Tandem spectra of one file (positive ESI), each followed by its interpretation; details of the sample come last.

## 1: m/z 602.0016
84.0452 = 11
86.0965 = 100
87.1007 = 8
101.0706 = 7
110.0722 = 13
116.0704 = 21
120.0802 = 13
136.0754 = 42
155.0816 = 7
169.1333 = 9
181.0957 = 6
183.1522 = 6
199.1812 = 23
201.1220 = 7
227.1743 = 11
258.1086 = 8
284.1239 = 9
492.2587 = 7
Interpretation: Fragments with one fitting formula: 155.0816 C7H11N2O2+, 120.0802 C8H10N+, 116.0704 C5H10NO2+, 101.0706 C4H9N2O+, 86.0965 C5H12N+, 84.0452 C4H6NO+. Often a marker: 86.0965 (leucine or isoleucine immonium); isomers are possible. Elutes at 181 s.

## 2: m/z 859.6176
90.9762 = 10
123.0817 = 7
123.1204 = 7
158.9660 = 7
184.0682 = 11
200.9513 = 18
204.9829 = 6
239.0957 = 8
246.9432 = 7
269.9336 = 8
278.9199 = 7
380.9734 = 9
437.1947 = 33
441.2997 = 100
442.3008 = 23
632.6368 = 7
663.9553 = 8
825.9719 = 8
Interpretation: Best ion formula, uncertain: C46H88N2O10P+. Elutes at 374 s.
Assigned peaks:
  632.6368 C42H82NO2+

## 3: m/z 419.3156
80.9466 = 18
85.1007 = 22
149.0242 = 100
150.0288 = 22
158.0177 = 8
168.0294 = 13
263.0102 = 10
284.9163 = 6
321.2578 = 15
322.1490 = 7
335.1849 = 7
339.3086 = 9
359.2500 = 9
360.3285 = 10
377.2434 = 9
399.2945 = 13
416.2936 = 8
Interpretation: Tentatively Diisononyl phthalate, CC(C)CCCCCCOC(=O)c1ccccc1C(=O)OCCCCCCC(C)C or a related isomer (C26H42O4, [M+H]+). Elutes at 379 s.
Assigned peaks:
  85.1007 C6H13+
  149.0242 C8H5O3+
  321.2578 C24H33+ loss of C2H10O4
Candidates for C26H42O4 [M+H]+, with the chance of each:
  Diisononyl phthalate, CC(C)CCCCCCOC(=O)c1ccccc1C(=O)OCCCCCCC(C)C 6%
  Octyl decyl phthalate, CCCCCCCCCCOC(=O)c1ccccc1C(=O)OCCCCCCCC 5%
  bis(2-ethylheptyl) benzene-1,2-dicarboxylate, CCCCCC(CC)COC(=O)c1ccccc1C(=O)OCC(CC)CCCCC 4%
  Dinonyl phthalate, CCCCCCCCCOC(=O)c1ccccc1C(=O)OCCCCCCCCC 3%
  2-O-butan-2-yl 1-O-tetradecyl benzene-1,2-dicarboxylate, CCCCCCCCCCCCCCOC(=O)c1ccccc1C(=O)OC(C)CC 3%
  not listed 79%

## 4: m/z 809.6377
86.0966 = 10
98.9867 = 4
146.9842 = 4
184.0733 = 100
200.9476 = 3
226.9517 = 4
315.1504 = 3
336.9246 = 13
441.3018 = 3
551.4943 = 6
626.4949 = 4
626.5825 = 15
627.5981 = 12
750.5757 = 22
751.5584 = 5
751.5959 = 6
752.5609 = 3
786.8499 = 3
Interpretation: A weak lead: PS O-37:0, C43H86NO9P, [M+NH4]+. Elutes at 395 s.
Assigned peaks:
  86.0966 C5H12N+
  146.9842 C4H4O4P+
  184.0733 C5H15NO4P+
  551.4943 C30H68N2O4P+
  751.5584 C39H80N2O9P+ loss of C4H10
  751.5959 C40H84N2O8P+ loss of C3H6O

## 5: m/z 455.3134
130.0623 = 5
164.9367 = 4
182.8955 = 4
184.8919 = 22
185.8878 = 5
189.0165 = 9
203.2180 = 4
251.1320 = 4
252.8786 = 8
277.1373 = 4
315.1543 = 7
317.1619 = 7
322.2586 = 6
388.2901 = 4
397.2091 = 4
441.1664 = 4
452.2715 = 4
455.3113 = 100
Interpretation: Best ion formula, uncertain: C27H44NaO4+. The call may need more than this one scan. Elutes at 415 s.

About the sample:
Organism: Prevotella sp. oral taxon 472
Acquired on: maXis
Extract: methanol
Strain: Prevotella sp. F0295
Medium: fecal culture medium with bile salts
Time: 72 h anaerobic incubation
Method: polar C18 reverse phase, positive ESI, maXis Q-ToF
Material: bacterial culture
Data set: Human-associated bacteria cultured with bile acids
